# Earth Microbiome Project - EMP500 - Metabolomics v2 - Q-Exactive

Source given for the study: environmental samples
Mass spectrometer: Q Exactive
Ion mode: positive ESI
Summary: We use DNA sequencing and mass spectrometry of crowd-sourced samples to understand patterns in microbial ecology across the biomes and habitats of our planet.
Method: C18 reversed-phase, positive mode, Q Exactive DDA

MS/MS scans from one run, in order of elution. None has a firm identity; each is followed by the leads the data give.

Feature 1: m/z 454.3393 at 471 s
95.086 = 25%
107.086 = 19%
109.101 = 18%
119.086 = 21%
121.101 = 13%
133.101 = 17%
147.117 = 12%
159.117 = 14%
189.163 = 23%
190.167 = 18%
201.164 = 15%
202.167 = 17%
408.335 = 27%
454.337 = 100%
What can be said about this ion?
The ion is C30H45O3+. What was isolated is the M+1 isotope of that ion. Confidence 0.95.

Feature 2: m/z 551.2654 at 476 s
51.958 = 5%
81.070 = 12% (C6H9+)
93.070 = 6% (C7H9+)
95.085 = 11% (C7H11+)
107.086 = 7% (C8H11+)
109.101 = 5% (C8H13+)
121.101 = 10%
315.193 = 11%
333.012 = 5%
353.246 = 8%
460.227 = 13% (C32H30NO2+ (loss of CH5N3O2))
504.213 = 5%
533.255 = 55% (C33H33N4O3+ (loss of H2O))
551.264 = 100% (precursor)
Identity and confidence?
Ion formula probably C33H35N4O4+. This ion alone may not settle the call. Confidence 0.66.

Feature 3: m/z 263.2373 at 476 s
67.055 = 26% (C5H7+)
81.070 = 52% (C6H9+)
93.070 = 15% (C7H9+)
95.086 = 57% (C7H11+)
107.086 = 17% (C8H11+)
109.101 = 38% (C8H13+)
121.101 = 20%
123.117 = 19%
133.101 = 20%
135.117 = 16%
147.117 = 17%
161.133 = 16%
245.227 = 58% (C18H29+ (loss of H2O))
263.237 = 100% (precursor)
Annotation?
The ion is C18H31O+. Likely class: Fatty Acyls. Confidence 1.00.

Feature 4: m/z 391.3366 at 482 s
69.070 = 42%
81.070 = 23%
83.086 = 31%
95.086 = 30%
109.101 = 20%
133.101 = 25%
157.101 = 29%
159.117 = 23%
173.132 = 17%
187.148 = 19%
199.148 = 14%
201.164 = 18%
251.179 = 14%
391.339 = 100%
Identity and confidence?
Ranked ion formulas (unconfirmed): C29H43+ (score 0.65, explains 87%). Assuming C29H43+: main product ions: 251.179 C19H23+, 201.164 C15H21+, 199.148 C15H19+, 187.148 C14H19+, 157.101 C12H13+, 109.101 C8H13+, 95.086 C7H11+, 83.086 C6H11+, 81.070 C6H9+, 69.070 C5H9+.

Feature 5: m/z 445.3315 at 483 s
69.034 = 16% (C4H5O+)
69.070 = 12% (C5H9+)
81.070 = 12% (C6H9+)
87.044 = 100% (C4H7O2+)
95.086 = 28% (C7H11+)
107.086 = 15% (C8H11+)
109.101 = 20% (C8H13+)
119.086 = 10% (C9H11+)
121.101 = 17%
135.117 = 17%
147.117 = 10%
149.133 = 10% (C11H17+)
191.179 = 32% (C14H23+)
299.274 = 17% (C22H35+)
Which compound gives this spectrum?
The ion is C28H45O4+. A better scan would help confirm this. Confidence 0.90.

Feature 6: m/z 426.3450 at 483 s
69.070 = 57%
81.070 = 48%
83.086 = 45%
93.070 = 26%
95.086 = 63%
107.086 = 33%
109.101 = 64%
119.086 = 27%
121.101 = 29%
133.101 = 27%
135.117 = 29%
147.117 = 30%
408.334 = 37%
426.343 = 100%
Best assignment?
The ion is C29H45O2+. What was isolated is the M+1 isotope of that ion. Confidence 0.92.

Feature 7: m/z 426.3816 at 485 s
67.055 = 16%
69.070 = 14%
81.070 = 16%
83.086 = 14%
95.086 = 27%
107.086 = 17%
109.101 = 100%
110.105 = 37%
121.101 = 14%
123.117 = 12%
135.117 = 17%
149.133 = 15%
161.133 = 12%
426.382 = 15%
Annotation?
Ion formula probably C30H49O+. What was isolated is the M+1 isotope of that ion. Confidence 0.68.

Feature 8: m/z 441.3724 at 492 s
69.070 = 32% (C5H9+)
81.070 = 48% (C6H9+)
95.086 = 100% (C7H11+)
107.086 = 45% (C8H11+)
109.101 = 86% (C8H13+)
119.086 = 40% (C9H11+)
121.101 = 55%
123.117 = 45%
133.101 = 37%
135.117 = 36%
149.133 = 38% (C11H17+)
219.175 = 33% (C15H23O+)
406.356 = 74%
424.369 = 45% (C30H48O+•)
Best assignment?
C30H49O2+; most likely C30H48O2 as [M+H]+. No structure assigned. Likely class: Prenol lipids. Confidence 0.77.
Structure candidates for C30H48O2 [M+H]+, most likely first: 0.08 allobetulone, CC1(C)CCC23CCC4(C)C(CCC5C6(C)CCC(=O)C(C)(C)C6CCC54C)C2C1OC3 | 0.06 Canophyllal, CC1C(=O)CCC2C1(C)CCC1C2(C)CCC2(C)C3CC(C)(C)CCC3(C=O)CCC12C | 0.86 not listed

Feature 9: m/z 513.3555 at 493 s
67.055 = 5% (C5H7+)
81.070 = 7% (C6H9+)
95.086 = 11% (C7H11+)
107.086 = 10% (C8H11+)
109.101 = 6% (C8H13+)
123.116 = 6%
135.081 = 6% (C9H11O+)
135.117 = 8%
147.117 = 6%
229.120 = 12% (C13H18NaO2+)
371.254 = 7%
477.334 = 74%
495.344 = 100% (C30H48NaO4+ (loss of H2O))
513.355 = 95% (precursor)
Annotation?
C30H50NaO5+; most likely C30H50O5 as [M+Na]+. No structure assigned. Likely class: Prenol lipids. Confidence 0.88.

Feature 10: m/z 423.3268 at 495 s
81.070 = 44% (C6H9+)
95.086 = 93% (C7H11+)
107.086 = 62% (C8H11+)
109.101 = 82% (C8H13+)
119.086 = 37% (C9H11+)
121.101 = 71%
123.117 = 48%
133.101 = 44%
135.117 = 51%
161.133 = 39%
175.148 = 45% (C13H19+)
189.164 = 45% (C14H21+)
191.179 = 45% (C14H23+)
405.353 = 100%
Which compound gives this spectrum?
The ion is C29H43O2+. Likely class: Prenol lipids. Confidence 1.00.

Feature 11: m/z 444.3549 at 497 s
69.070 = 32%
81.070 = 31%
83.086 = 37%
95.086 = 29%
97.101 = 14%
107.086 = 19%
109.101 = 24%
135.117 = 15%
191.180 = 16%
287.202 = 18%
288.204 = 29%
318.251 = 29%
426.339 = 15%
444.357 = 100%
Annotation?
Ion formula probably C29H47O3+. What was isolated is the M+1 isotope of that ion. Confidence 0.72.

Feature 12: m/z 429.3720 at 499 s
57.070 = 37% (C4H9+)
69.070 = 66% (C5H9+)
71.086 = 35% (C5H11+)
81.070 = 63% (C6H9+)
83.086 = 37% (C6H11+)
95.086 = 76% (C7H11+)
97.101 = 34% (C7H13+)
107.086 = 42% (C8H11+)
109.101 = 58% (C8H13+)
121.101 = 36%
135.117 = 41%
393.352 = 54% (C29H45+ (loss of 2 H2O))
411.365 = 58%
429.376 = 100% (precursor)
What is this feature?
[M+H]+ of C29H48O2; a weak lead is CCC(CCC(C)C1CCC2C3C(=O)C=C4CC(O)CCC4(C)C3CCC12C)C(C)C or something close to it. Likely class: Steroids and steroid derivatives. Confidence 0.51.
Structure candidates for C29H48O2 [M+H]+, most likely first: 0.28 CCC(CCC(C)C1CCC2C3C(=O)C=C4CC(O)CCC4(C)C3CCC12C)C(C)C | 0.08 Stigmastane-3,6-dione, CCC(CCC(C)C1CCC2C3CC(=O)C4CC(=O)CCC4(C)C3CCC12C)C(C)C | 0.04 CCC(CCC(C)C1CCC2C3C(C=O)=C4CC(O)CCC4(C)C3CCC12C)C(C)C | 0.03 CCC(CCC(C)C1CCC2C3C(=O)C(=O)C4CCCCC4(C)C3CCC12C)C(C)C | 0.57 not listed

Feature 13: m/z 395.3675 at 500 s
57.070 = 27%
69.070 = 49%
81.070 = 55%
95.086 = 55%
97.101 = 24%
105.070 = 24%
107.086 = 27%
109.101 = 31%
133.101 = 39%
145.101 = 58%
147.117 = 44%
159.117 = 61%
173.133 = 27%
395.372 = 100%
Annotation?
Ranked ion formulas (unconfirmed): C29H47+ (score 0.85, explains 92%). Assuming C29H47+: assigned ions: 109.101 C8H13+, 107.086 C8H11+, 105.070 C8H9+, 97.101 C7H13+, 95.086 C7H11+, 81.070 C6H9+, 69.070 C5H9+, 57.070 C4H9+.

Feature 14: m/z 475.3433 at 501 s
69.070 = 36% (C5H9+)
79.054 = 29% (C6H7+)
81.070 = 59% (C6H9+)
83.086 = 38% (C6H11+)
95.086 = 84% (C7H11+)
97.101 = 36% (C7H13+)
107.086 = 43% (C8H11+)
109.101 = 59% (C8H13+)
121.102 = 44%
123.117 = 35%
133.101 = 42%
135.117 = 49%
149.132 = 35% (C11H17+)
165.091 = 100% (C10H13O2+)
What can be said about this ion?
Ion formula probably C29H47O5+. Confidence 0.84.

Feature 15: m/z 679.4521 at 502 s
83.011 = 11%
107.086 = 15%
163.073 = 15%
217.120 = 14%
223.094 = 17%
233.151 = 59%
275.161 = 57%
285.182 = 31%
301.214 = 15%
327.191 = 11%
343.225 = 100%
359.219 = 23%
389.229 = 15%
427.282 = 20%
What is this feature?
Fragments with one fitting formula: 107.086 C8H11+.

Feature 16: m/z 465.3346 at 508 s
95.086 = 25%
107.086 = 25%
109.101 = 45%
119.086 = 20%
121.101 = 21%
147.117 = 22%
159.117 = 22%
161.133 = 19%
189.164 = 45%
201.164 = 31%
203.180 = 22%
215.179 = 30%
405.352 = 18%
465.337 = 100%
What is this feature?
Ranked ion formulas (unconfirmed): C24H50O6P+ (score 0.77, explains 95%). If right, neutral C24H49O6P, [M+H]+. Assuming C24H50O6P+: fragment formulas: 215.179 C16H23+, 203.180 C15H23+, 201.164 C15H21+, 189.164 C14H21+, 119.086 C9H11+, 109.101 C8H13+, 107.086 C8H11+, 95.086 C7H11+.

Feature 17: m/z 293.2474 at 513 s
67.055 = 58% (C5H7+)
69.070 = 16% (C5H9+)
81.070 = 100% (C6H9+)
93.070 = 17% (C7H9+)
95.086 = 81% (C7H11+)
107.086 = 15% (C8H11+)
109.101 = 57% (C8H13+)
121.101 = 17%
123.117 = 39%
135.117 = 12%
137.133 = 14% (C10H17+)
151.112 = 12% (C10H15O+)
173.132 = 12%
293.247 = 20% (precursor)
Best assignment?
A weak lead: FA 18:3 methyl ester, C19H32O2, [M+H]+. Confidence 0.59.

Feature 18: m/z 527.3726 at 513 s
93.070 = 10% (C7H9+)
95.086 = 30% (C7H11+)
107.086 = 16% (C8H11+)
109.101 = 15% (C8H13+)
121.101 = 14%
133.101 = 9%
135.117 = 19%
147.117 = 9%
149.096 = 13% (C10H13O+)
177.163 = 8% (C13H21+)
189.164 = 11% (C14H21+)
287.237 = 10% (C20H31O+)
423.362 = 24% (C30H47O+)
527.373 = 100% (precursor)
What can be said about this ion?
C33H51O5+; most likely C33H50O5 as [M+H]+. No structure assigned. Likely class: Prenol lipids. Confidence 0.88.

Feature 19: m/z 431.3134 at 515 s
57.070 = 10% (C4H9+)
69.070 = 12% (C5H9+)
71.086 = 10% (C5H11+)
81.070 = 13% (C6H9+)
83.086 = 8% (C6H11+)
85.101 = 8% (C6H13+)
95.085 = 21% (C7H11+)
109.101 = 14% (C8H13+)
121.101 = 8%
133.101 = 8%
159.117 = 14%
395.369 = 10%
413.380 = 33%
431.312 = 100% (precursor)
What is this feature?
The ion is C25H44NaO4+. This ion alone may not settle the call. Confidence 0.95.

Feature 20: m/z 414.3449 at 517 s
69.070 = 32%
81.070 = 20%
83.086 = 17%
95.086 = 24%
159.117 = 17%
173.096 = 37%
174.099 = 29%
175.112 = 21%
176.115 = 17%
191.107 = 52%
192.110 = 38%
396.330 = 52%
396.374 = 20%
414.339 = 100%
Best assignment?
The ion is C28H45O2+. What was isolated is the M+1 isotope of that ion. Confidence 0.98.

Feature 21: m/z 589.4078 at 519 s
166.097 = 2%
179.104 = 3% (C9H16NaO2+)
209.115 = 2% (C10H18NaO3+)
222.122 = 2%
251.126 = 12% (C12H20NaO4+)
265.177 = 3% (C14H26NaO3+)
309.168 = 7% (C15H26NaO5+)
407.313 = 9% (C23H44NaO4+)
433.293 = 2% (C24H42NaO5+)
451.303 = 18% (C24H44NaO6+)
527.407 = 10% (C32H56NaO4+ (loss of CH2O3))
545.418 = 7% (C32H58NaO5+ (loss of CO2))
571.397 = 48% (C33H56NaO6+ (loss of H2O))
589.407 = 100% (precursor)
Which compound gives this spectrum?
Ion formula probably C33H58NaO7+. Confidence 0.50.

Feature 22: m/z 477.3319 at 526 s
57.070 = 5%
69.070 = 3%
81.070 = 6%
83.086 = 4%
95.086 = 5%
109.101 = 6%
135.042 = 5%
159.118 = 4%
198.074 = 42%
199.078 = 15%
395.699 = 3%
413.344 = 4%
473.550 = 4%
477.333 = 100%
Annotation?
Fragments with one fitting formula: 109.101 C8H13+, 95.086 C7H11+, 83.086 C6H11+, 81.070 C6H9+, 69.070 C5H9+, 57.070 C4H9+.

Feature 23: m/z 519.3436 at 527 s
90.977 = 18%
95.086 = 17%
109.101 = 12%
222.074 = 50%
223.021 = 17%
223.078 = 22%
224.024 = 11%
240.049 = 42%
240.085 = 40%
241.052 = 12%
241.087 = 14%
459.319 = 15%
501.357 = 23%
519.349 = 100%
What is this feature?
Fragments with one fitting formula: 109.101 C8H13+, 95.086 C7H11+.

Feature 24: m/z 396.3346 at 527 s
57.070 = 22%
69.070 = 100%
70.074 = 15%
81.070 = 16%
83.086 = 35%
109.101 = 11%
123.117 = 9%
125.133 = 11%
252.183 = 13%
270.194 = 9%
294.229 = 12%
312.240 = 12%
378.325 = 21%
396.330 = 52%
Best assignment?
Ion formula probably C28H43O+. What was isolated is the M+1 isotope of that ion. Confidence 0.81.

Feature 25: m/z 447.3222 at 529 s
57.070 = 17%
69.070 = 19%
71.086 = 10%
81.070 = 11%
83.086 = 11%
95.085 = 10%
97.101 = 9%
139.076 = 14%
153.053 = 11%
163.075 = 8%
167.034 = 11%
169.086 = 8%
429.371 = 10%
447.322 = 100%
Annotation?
Fragments with one fitting formula: 139.076 C8H11O2+, 97.101 C7H13+, 95.085 C7H11+, 83.086 C6H11+, 81.070 C6H9+, 71.086 C5H11+, 69.070 C5H9+, 57.070 C4H9+. Ranked ion formulas (unconfirmed): C26H43N2O4+ (score 0.39, explains 73%).

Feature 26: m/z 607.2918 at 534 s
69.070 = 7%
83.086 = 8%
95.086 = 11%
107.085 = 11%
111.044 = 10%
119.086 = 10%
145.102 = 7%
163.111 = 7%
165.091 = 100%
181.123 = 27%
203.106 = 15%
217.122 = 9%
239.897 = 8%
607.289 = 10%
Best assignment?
Fragments with one fitting formula: 165.091 C10H13O2+, 119.086 C9H11+, 111.044 C6H7O2+, 107.085 C8H11+, 95.086 C7H11+, 83.086 C6H11+, 69.070 C5H9+. Ranked ion formulas (unconfirmed): C36H39N4O5+ (score 0.11, explains 80%).

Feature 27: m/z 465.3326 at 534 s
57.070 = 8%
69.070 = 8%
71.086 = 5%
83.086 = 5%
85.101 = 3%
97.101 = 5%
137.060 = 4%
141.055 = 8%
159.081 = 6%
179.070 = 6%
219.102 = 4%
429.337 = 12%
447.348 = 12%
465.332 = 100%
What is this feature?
Fragments with one fitting formula: 141.055 C7H9O3+, 97.101 C7H13+, 85.101 C6H13+, 83.086 C6H11+, 71.086 C5H11+, 69.070 C5H9+, 57.070 C4H9+.

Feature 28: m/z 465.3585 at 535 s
57.070 = 66% (C4H9+)
69.070 = 64% (C5H9+)
71.086 = 49% (C5H11+)
83.086 = 53% (C6H11+)
97.101 = 42% (C7H13+)
137.060 = 28% (C8H9O2+)
141.055 = 69% (C7H9O3+)
159.080 = 45% (C11H11O+)
161.096 = 28% (C11H13O+)
179.070 = 43% (C10H11O3+)
195.065 = 36% (C10H11O4+)
411.325 = 28% (C28H43O2+ (loss of 3 H2O))
429.336 = 92% (C28H45O3+ (loss of 2 H2O))
447.347 = 100% (C28H47O4+ (loss of H2O))
Annotation?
Ion formula probably C28H49O5+. Confidence 0.56.

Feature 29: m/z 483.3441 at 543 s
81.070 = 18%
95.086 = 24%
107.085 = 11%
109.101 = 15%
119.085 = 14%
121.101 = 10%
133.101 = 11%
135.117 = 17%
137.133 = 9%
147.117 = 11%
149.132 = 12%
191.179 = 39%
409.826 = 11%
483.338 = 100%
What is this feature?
Fragments with one fitting formula: 137.133 C10H17+, 119.085 C9H11+, 109.101 C8H13+, 107.085 C8H11+, 95.086 C7H11+, 81.070 C6H9+.
